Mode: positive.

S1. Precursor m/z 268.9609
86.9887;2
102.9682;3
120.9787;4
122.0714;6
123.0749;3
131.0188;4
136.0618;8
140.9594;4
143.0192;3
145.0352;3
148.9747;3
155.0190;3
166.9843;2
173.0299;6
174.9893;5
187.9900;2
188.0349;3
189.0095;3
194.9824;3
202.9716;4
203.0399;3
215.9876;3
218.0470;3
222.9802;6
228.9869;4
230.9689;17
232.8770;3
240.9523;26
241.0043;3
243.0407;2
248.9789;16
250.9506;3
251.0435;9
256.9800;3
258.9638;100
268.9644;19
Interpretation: Likely inorganic or metal-containing ion. It comes off at 0.3 min.

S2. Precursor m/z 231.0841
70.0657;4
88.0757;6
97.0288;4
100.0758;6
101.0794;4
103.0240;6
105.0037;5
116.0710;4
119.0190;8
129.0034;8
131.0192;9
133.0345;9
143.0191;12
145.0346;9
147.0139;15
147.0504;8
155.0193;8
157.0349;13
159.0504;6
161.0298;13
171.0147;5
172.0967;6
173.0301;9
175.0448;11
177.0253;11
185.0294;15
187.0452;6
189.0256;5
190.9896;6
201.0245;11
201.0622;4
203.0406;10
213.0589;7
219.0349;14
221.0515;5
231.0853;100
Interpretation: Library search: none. Formula: undetermined. Low-mass fragments fit 100.0758 C5H10NO+, 88.0757 C4H10NO+, 70.0657 C4H8N+. Often a marker: 70.0657 (proline immonium); isomers are possible. It comes off at 0.3 min.

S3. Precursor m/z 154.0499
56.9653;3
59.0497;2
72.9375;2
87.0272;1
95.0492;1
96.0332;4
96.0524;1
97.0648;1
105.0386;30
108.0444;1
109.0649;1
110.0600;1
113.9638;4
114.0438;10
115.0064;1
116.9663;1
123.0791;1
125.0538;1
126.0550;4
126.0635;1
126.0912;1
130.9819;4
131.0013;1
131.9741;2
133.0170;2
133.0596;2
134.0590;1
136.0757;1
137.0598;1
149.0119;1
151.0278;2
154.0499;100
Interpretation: Ion formula probably C7H8NO3+. It comes off at 0.6 min.

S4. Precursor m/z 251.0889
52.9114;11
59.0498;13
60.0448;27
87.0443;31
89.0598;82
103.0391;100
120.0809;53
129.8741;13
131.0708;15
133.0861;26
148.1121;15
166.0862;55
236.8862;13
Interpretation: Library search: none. Formula: undetermined. Low-mass fragments fit 133.0861 C6H13O3+, 131.0708 C6H11O3+, 120.0809 C8H10N+, 103.0391 C4H7O3+, 89.0598 C4H9O2+, 87.0443 C4H7O2+, 60.0448 C2H6NO+, 59.0498 C3H7O+. Often a marker: 133.0861 (polyethylene glycol unit), 120.0809 (phenylalanine immonium), 89.0598 (polyethylene glycol unit); isomers are possible. It comes off at 0.7 min.

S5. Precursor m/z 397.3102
67.0546;6 = C5H7+
69.0702;6 = C5H9+
81.0702;10 = C6H9+
83.0857;5 = C6H11+
85.0285;9 = C4H5O2+
93.0699;10 = C7H9+
95.0854;10 = C7H11+
97.1014;11 = C7H13+
105.0334;7 = C7H5O+
105.0699;8 = C8H9+
107.0857;13 = C8H11+
109.1013;10 = C8H13+
119.0854;8 = C9H11+
121.1011;7 = C9H13+
125.0960;6 = C8H13O+
131.0852;5 = C10H11+
133.1009;10 = C10H13+
135.1171;5 = C10H15+
145.1010;14 = C11H13+
147.1171;8 = C11H15+
149.0600;7 = C9H9O2+
157.1015;5 = C12H13+
159.1171;14 = C12H15+
161.1326;7 = C12H17+
173.0209;5
173.1324;6 = C13H17+
199.1478;5 = C15H19+
201.1639;6 = C15H21+
213.1641;12 = C16H21+
215.1797;4 = C16H23+
227.1799;8 = C17H23+
241.1947;7 = C18H25+
255.2111;6 = C19H27+
261.1099;29
287.2008;4 = C19H27O2+
397.3101;100 = C27H41O2+ (precursor)
Interpretation: Likely formula C27H44O4 ([M+H-2H2O]+, ion C27H41O2+). Class: Steroids and steroid derivatives. It comes off at 5.0 min.

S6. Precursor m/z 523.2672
55.0184;6 = C3H3O+
57.0704;7 = C4H9+
59.0496;2
73.0289;2
86.0968;2
89.0596;3
95.0854;2
101.0234;6 = C4H5O3+
105.0335;17 = C7H5O+
109.1012;2
125.0964;3
133.0864;3
145.0048;7 = C5H6O3P+
149.0598;5 = C9H9O2+
152.9946;10 = C3H6O5P+
162.9797;10 = C4H4O5P+
163.0756;8 = C10H11O2+
180.9898;32 = C4H6O6P+
184.0734;13 = C9H12O4+•
185.0770;4
188.9948;4 = C6H6O5P+
191.0100;6 = C6H8O5P+
207.0050;5 = C6H8O6P+
216.9892;11 = C7H6O6P+
219.0050;12 = C7H8O6P+
235.0003;58 = C7H8O7P+
237.0523;5 = C8H14O6P+
239.0010;3
244.9846;21 = C8H6O7P+
262.9954;100 = C8H8O8P+
319.0580;17
337.0702;7
375.1195;4
393.1329;7
401.0705;3
449.1984;3
Interpretation: Ion formula probably C24H44O10P+. It comes off at 5.4 min.
Structure candidates for C24H43O10P [M+H]+, most likely first: CCCCOC(=O)CC(C(=O)OCCCC)P(=O)(O)C(CC(=O)OCCCC)C(=O)OCCCC (in silico) (22%); none of these (78%)

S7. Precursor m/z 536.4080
60.0813;3
64.9811;2
71.0860;3
86.0966;8 = C5H12N+
103.9173;2
104.1071;100 = C5H14NO+
124.9997;3
184.0732;14 = C5H15NO4P+
270.2830;2
278.0756;3
536.4074;11 = C28H59NO6P+ (precursor)
Interpretation: Likely the lipid LPC O-20:1 (C28H58NO6P, [M+H]+). It comes off at 6.6 min.

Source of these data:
Organism: Homo sapiens
Instrument: Q Exactive
Extract: ethanol-water (9:1)
Time: day 26
Method: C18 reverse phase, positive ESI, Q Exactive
Treatment: bacteriophage therapy with antibiotics
Material: feces swab
Clinical group: Staphylococcus aureus device infection
Title: Bacteriophage
